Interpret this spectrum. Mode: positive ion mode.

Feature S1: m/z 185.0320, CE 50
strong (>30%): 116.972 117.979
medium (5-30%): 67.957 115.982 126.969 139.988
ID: Reads as inorganic or metal-containing ion. This scan alone may not settle the call. Estimated probability 0.78. tR 595 s.

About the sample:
Organism or sample type: Homo sapiens (uninfected)
Instrument: Thermo Orbitrap Exploris 240
Time: 12 h
Health: uninfected
Material: red blood cells
Dose: 41 µM
This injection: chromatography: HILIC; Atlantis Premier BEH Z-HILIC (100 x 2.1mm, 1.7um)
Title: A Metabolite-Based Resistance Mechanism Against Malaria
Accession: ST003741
